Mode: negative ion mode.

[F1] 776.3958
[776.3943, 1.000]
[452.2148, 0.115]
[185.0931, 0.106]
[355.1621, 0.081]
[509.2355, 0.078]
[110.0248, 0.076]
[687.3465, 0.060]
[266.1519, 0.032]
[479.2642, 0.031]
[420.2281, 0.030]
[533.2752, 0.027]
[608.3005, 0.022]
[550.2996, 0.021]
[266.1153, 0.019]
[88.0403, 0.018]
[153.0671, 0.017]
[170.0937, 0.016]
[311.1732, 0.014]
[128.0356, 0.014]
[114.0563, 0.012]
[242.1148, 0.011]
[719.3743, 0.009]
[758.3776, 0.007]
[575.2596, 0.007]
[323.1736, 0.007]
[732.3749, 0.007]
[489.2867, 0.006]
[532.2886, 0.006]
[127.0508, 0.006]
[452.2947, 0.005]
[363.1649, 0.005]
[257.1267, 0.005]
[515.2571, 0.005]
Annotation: Ion formula probably C35H54N9O11-. Retention time: 197 s. Energy setting: 30.
Peaks:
88.0403 C3H6NO2-
110.0248 C5H4NO2-
114.0563 C5H8NO2-
127.0508 C5H7N2O2-
128.0356 C5H6NO3-
153.0671 C7H9N2O2-
170.0937 C7H12N3O2-
185.0931 C8H13N2O3-
242.1148 C10H16N3O4-
257.1267 C11H13N8-
266.1519 C13H20N3O3-
323.1736 C16H19N8-
479.2642 C26H39O8-
515.2571 C20H35N8O8-
608.3005 C22H42N9O11- (C13H12 lost)
687.3465 C32H47N8O9- (C3H7NO2 lost)
719.3743 C33H51N8O10- (C2H3NO lost)
776.3943 C35H54N9O11- (precursor)

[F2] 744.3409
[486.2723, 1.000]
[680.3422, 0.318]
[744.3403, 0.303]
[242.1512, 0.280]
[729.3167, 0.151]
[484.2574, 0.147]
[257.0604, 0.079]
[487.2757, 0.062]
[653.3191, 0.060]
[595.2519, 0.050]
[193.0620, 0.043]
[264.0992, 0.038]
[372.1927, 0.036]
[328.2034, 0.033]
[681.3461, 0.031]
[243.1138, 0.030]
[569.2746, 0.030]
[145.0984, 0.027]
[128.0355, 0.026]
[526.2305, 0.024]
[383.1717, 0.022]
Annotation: Likely formula C35H51N7O9S ([M-H]-, ion C35H50N7O9S-). Retention time: 201 s. Energy setting: 30.
Possible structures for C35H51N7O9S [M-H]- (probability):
CS(=O)CCC(NC(=O)C1CCC(=O)N1)C(=O)N1CCCC1C(=O)NC(Cc1ccccc1)C(=O)N1CCCC1C(=O)NC(CCCCN)C(=O)O (in silico) 0.17
none of these 0.83
Peaks:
193.0620 C9H9N2O3-
242.1512 C11H20N3O3-
595.2519 C29H35N6O8- (C6H15NOS lost)
653.3191 C34H45N4O9- (CH5N3S lost)
680.3422 C34H46N7O8- (CH4OS lost)
729.3167 C34H47N7O9S-•
744.3403 C35H50N7O9S- (precursor)

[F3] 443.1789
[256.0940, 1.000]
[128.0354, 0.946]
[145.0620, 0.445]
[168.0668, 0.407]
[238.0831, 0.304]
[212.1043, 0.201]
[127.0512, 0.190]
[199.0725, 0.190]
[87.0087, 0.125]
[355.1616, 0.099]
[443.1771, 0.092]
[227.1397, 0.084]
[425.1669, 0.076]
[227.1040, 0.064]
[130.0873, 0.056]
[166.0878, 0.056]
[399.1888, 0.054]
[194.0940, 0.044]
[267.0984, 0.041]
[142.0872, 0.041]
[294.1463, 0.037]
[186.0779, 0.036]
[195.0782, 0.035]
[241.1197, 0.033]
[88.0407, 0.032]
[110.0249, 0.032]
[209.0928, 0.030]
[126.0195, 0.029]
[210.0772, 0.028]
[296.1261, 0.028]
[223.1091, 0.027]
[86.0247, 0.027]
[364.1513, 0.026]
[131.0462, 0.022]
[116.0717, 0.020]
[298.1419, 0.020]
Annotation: Likely magnesium adduct ion: MgC16H34NO9Cl-. Retention time: 201 s. Energy setting: 30.

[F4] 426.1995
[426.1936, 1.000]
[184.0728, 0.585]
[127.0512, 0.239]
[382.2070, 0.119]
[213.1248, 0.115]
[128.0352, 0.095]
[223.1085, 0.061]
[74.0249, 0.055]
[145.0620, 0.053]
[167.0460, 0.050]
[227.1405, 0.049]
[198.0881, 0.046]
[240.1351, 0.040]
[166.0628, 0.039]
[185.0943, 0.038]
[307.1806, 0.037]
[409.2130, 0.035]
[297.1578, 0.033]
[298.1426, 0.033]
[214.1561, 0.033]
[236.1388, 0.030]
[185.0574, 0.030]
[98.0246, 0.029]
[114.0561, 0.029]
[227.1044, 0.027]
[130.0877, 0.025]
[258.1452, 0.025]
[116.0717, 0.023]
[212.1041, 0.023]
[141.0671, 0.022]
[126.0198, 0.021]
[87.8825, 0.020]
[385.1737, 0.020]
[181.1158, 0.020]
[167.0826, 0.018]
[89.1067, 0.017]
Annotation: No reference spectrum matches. Tentative formulas, best first: C18H28N5O7-, score 0.33. Small ions: 145.0620 C5H9N2O3-, 128.0352 C5H6NO3-, 127.0512 C5H7N2O2-, 74.0249 C2H4NO2-. Retention time: 197 s. Energy setting: 30.

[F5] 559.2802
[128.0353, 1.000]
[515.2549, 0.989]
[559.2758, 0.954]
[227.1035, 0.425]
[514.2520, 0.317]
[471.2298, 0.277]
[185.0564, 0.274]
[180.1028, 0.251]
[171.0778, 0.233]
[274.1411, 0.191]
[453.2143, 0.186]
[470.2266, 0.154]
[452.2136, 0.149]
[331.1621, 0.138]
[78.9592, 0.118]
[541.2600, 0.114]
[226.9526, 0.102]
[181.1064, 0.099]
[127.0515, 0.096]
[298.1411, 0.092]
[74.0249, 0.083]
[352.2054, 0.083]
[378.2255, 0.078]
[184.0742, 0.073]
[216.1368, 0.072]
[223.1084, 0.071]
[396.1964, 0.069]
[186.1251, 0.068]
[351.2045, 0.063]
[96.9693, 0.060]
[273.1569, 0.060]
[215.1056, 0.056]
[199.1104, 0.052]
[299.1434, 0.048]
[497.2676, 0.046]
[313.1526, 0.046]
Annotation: Likely formula C24H41N5O10 ([M-H]-, ion C24H40N5O10-). What was isolated is the M+1 isotope of that ion. Retention time: 197 s. Energy setting: 30.

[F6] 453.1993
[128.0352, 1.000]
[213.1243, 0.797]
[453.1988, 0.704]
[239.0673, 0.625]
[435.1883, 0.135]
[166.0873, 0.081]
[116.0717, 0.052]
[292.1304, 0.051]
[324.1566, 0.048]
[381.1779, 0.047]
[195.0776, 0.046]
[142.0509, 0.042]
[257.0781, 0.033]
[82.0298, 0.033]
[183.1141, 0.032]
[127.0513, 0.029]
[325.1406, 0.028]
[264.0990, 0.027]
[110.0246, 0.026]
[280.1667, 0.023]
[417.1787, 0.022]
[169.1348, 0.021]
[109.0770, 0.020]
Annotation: Likely magnesium adduct ion: MgC18H36NO8Cl-. Retention time: 198 s. Energy setting: 30.

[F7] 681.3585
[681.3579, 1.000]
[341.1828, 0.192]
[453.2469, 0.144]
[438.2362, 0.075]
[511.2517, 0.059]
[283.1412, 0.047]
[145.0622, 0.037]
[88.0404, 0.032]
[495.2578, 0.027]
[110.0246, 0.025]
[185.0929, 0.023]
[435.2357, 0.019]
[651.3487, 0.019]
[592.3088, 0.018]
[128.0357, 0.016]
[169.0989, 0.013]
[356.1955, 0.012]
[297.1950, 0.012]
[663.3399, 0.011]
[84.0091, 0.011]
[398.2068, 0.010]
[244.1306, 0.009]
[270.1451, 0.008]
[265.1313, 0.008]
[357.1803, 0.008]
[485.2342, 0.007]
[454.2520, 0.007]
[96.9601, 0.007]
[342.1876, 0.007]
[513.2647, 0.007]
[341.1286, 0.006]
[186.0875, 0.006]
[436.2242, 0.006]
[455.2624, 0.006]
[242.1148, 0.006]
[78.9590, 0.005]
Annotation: Likely formula C30H50N8O10 ([M-H]-, ion C30H49N8O10-). Retention time: 199 s. Energy setting: 30.
Peaks:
84.0091 C3H2NO2-
88.0404 C3H6NO2-
110.0246 C5H4NO2-
128.0357 C5H6NO3-
145.0622 C5H9N2O3-
169.0989 C8H13N2O2-
185.0929 C8H13N2O3-
244.1306 C10H18N3O4-
265.1313 C12H17N4O3-
270.1451 C12H20N3O4-
283.1412 C12H19N4O4-
438.2362 C20H32N5O6-
453.2469 C20H33N6O6-
495.2578 C22H35N6O7- (C8H14N2O3 lost)
511.2517 C22H35N6O8- (C8H14N2O2 lost)
592.3088 C27H42N7O8- (C3H7NO2 lost)
651.3487 C29H47N8O9- (CH2O lost)
681.3579 C30H49N8O10- (precursor)

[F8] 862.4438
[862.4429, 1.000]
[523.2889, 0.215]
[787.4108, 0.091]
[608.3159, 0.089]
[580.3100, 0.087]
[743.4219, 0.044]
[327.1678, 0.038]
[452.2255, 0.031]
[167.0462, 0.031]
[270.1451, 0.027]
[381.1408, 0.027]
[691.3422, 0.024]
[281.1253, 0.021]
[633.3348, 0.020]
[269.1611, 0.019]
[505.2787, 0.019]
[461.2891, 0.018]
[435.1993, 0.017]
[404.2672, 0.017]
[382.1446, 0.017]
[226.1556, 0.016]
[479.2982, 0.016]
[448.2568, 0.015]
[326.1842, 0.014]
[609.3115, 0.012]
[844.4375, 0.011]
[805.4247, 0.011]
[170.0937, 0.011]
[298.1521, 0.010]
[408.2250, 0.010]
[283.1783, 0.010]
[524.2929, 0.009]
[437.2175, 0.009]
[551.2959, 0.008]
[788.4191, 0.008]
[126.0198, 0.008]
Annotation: Ion formula probably C38H60N11O12-. Retention time: 199 s. Energy setting: 30.
Peaks:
167.0462 C7H7N2O3-
170.0937 C7H12N3O2-
226.1556 C11H20N3O2-
270.1451 C12H20N3O4-
281.1253 C12H17N4O4-
283.1783 C13H23N4O3-
298.1521 C12H20N5O4-
404.2672 C21H34N5O3-
691.3422 C31H47N8O10- (C7H13N3O2 lost)
787.4108 C36H55N10O10- (C2H5NO2 lost)
862.4429 C38H60N11O12- (precursor)

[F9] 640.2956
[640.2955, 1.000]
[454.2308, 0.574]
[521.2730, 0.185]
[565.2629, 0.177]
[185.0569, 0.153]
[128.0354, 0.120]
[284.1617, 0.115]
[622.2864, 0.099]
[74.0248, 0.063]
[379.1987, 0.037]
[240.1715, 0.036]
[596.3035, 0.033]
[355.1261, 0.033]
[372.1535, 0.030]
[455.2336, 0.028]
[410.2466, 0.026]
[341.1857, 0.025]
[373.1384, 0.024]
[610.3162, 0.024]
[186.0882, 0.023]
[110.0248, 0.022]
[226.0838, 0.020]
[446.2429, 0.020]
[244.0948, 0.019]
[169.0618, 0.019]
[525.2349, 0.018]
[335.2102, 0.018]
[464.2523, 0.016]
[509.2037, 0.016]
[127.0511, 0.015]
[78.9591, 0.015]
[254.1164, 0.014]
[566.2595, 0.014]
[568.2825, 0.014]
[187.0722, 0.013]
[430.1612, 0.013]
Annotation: Likely formula C27H43N7O11 ([M-H]-, ion C27H42N7O11-). Retention time: 196 s. Energy setting: 30.
Peaks:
74.0248 C2H4NO2-
128.0354 C5H6NO3-
185.0569 C7H9N2O4-
240.1715 C12H22N3O2-
284.1617 C13H22N3O4-
355.1261 C14H19N4O7-
372.1535 C14H22N5O7-
379.1987 C18H27N4O5-
565.2629 C25H37N6O9- (C2H5NO2 lost)
596.3035 C26H42N7O9- (CO2 lost)
640.2955 C27H42N7O11- (precursor)

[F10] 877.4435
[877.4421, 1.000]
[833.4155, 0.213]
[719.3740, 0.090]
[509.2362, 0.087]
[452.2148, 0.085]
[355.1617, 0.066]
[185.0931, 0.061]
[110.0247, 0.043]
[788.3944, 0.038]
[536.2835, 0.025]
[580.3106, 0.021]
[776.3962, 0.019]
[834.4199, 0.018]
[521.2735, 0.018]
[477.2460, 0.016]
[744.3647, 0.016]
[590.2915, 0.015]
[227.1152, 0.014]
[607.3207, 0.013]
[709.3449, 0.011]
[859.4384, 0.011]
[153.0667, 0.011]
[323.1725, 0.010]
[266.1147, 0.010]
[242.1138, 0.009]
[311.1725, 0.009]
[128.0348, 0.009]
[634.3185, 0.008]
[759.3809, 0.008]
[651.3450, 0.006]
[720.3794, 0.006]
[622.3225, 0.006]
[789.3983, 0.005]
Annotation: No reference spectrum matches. No confident formula. Small ions: 153.0667 C7H9N2O2-, 110.0247 C5H4NO2-. Retention time: 197 s. Energy setting: 30.

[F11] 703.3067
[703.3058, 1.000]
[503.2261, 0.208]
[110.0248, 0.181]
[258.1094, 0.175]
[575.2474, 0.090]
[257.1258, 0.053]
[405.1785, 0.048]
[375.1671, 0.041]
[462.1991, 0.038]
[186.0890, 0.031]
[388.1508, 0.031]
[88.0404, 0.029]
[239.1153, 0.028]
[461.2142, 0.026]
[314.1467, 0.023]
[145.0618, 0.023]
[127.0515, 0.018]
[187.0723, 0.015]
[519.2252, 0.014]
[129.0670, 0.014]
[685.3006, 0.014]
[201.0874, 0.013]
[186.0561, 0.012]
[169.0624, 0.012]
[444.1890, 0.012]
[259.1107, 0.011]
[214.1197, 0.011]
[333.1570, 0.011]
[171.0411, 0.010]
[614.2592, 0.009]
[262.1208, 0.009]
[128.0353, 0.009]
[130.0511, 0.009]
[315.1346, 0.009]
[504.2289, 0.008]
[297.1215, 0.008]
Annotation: Likely formula C31H44N8O11 ([M-H]-, ion C31H43N8O11-). Retention time: 196 s. Energy setting: 30.
Peaks:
88.0404 C3H6NO2-
110.0248 C5H4NO2-
127.0515 C5H7N2O2-
128.0353 C5H6NO3-
129.0670 C5H9N2O2-
130.0511 C5H8NO3-
145.0618 C5H9N2O3-
169.0624 C7H9N2O3-
171.0411 C6H7N2O4-
186.0561 C11H8NO2-
186.0890 C7H12N3O3-
187.0723 C7H11N2O4-
201.0874 C8H13N2O4-
214.1197 C9H16N3O3-
239.1153 C10H15N4O3-
257.1258 C10H17N4O4-
258.1094 C10H16N3O5-
314.1467 C12H20N5O5-
315.1346 C17H19N2O4-
333.1570 C16H21N4O4-
388.1508 C19H22N3O6-
444.1890 C21H26N5O6-
575.2474 C26H35N6O9- (C5H8N2O2 lost)
614.2592 C28H36N7O9- (C3H7NO2 lost)
703.3058 C31H43N8O11- (precursor)

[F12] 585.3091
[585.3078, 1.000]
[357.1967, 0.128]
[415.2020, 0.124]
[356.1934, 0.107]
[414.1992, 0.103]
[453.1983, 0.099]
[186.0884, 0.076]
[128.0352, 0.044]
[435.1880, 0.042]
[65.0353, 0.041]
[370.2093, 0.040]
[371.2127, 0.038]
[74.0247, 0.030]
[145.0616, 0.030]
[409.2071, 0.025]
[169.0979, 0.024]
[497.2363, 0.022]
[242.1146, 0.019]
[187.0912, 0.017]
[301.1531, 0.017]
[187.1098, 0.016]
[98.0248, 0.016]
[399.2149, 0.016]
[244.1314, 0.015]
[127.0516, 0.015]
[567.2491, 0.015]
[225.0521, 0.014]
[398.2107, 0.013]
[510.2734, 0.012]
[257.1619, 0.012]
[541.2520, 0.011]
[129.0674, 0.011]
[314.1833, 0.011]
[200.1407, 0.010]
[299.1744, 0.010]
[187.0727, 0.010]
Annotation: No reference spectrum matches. No confident formula. Small ions: 169.0979 C8H13N2O2-, 145.0616 C5H9N2O3-, 129.0674 C5H9N2O2-, 128.0352 C5H6NO3-, 127.0516 C5H7N2O2-, 98.0248 C4H4NO2-, 74.0247 C2H4NO2-. Commonly read as 74.0247 (glycinate), though other structures fit. Retention time: 198 s. Energy setting: 30.

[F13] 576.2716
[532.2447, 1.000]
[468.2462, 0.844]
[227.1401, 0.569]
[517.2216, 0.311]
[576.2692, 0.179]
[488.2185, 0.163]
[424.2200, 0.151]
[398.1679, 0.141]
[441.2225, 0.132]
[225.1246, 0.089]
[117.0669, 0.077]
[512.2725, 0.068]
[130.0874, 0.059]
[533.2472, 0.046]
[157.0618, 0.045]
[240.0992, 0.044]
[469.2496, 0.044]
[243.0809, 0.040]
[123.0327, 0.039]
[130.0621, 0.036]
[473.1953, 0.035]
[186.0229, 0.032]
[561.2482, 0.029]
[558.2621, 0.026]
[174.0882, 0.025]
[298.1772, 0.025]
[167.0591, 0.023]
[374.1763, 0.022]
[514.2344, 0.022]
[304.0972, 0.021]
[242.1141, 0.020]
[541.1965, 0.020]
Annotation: Likely formula C24H43N5O9S ([M-H]-, ion C24H42N5O9S-). Retention time: 196 s. Energy setting: 30.
Peaks:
117.0669 C4H9N2O2-
130.0874 C6H12NO2-
157.0618 C6H9N2O3-
225.1246 C11H17N2O3-
227.1401 C11H19N2O3-
240.0992 C10H14N3O4-
398.1679 C16H24N5O7- (C8H18O2S lost)
424.2200 C19H30N5O6- (C5H12O3S lost)
441.2225 C19H31N5O7-•
468.2462 C21H34N5O7- (C3H8O2S lost)
488.2185 C20H34N5O7S- (C4H8O2 lost)
512.2725 C23H38N5O8- (CH4OS lost)
517.2216 C23H37N2O9S- (CH5N3 lost)
532.2447 C22H38N5O8S- (C2H4O lost)
576.2692 C24H42N5O9S- (precursor)

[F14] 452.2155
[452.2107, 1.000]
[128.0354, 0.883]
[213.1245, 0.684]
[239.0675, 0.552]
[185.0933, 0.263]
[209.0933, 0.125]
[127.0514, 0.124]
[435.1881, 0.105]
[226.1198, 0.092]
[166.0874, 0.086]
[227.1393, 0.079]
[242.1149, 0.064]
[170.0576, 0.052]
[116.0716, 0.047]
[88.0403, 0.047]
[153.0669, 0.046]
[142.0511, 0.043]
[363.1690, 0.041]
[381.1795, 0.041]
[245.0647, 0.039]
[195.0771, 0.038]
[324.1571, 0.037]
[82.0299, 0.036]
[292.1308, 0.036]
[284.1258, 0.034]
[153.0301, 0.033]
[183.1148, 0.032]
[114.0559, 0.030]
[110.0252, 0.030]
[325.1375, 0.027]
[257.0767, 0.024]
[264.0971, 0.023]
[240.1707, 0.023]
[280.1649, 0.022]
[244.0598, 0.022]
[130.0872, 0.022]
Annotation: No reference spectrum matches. Tentative formulas, best first: C20H30N5O7-, score 0.74. If right, neutral C20H31N5O7, [M-H]-. Under C20H30N5O7-: assigned ions: 435.1881 C20H27N4O7-, 324.1571 C15H22N3O5-, 292.1308 C14H18N3O4-, 242.1149 C10H16N3O4-, 239.0675 C10H11N2O5-, 227.1393 C11H19N2O3-, 226.1198 C10H16N3O3-, 213.1245 C10H17N2O3-, 209.0933 C10H13N2O3-, 195.0771 C9H11N2O3-, 185.0933 C8H13N2O3-, 170.0576 C6H8N3O3-, 166.0874 C9H12NO2-, 153.0669 C7H9N2O2-, 142.0511 C6H8NO3-, 128.0354 C5H6NO3-, 127.0514 C5H7N2O2-, 116.0716 C5H10NO2-, 88.0403 C3H6NO2-, 82.0299 C4H4NO-. Mass differences fit NH3 to 435.1881. Retention time: 199 s. Energy setting: 30.

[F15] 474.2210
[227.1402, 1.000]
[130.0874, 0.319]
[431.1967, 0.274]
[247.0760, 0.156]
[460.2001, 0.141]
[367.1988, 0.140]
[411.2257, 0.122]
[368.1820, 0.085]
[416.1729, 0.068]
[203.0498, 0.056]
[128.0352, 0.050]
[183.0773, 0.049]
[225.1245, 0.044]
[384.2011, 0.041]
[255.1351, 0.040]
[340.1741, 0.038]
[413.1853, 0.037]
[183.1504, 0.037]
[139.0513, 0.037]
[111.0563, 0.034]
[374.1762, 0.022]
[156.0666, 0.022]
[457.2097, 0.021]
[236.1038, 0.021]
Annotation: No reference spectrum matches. No confident formula. Small ions: 130.0874 C6H12NO2-, 128.0352 C5H6NO3-. Retention time: 195 s. Energy setting: 30.

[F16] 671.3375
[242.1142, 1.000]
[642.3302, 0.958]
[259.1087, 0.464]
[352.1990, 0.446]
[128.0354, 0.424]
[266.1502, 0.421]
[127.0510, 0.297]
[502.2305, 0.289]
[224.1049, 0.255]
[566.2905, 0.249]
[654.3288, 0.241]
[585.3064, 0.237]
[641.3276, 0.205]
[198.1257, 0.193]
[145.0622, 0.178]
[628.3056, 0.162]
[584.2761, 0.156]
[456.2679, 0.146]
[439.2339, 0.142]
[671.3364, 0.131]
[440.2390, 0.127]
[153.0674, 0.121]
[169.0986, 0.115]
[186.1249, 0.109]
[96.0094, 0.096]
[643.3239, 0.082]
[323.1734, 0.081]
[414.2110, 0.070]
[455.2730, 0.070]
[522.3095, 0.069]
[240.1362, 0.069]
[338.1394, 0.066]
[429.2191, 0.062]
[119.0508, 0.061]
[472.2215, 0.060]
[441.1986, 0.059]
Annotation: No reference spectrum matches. No confident formula. Mass differences fit CH2O to 641.3276. Small ions: 169.0986 C8H13N2O2-, 153.0674 C7H9N2O2-, 145.0622 C5H9N2O3-, 128.0354 C5H6NO3-, 127.0510 C5H7N2O2-, 96.0094 C4H2NO2-. Retention time: 198 s. Energy setting: 30.

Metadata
Source: Lacticaseibacillus casei
Mass spectrometer: Thermo Orbitrap Exploris 120
Treatment: hydrogen peroxide oxidative stress
Dose: 1.5 mM
Genotype: wild type
Method: negative ion mode, reversed phase
Time: 2 hours
Material: bacterial cells
Medium: MRS
Title: Study on the metabolic pathways of evolutionary Lacticaseibacillus casei and wild-type Lacticaseibacillus casei under oxidative stress
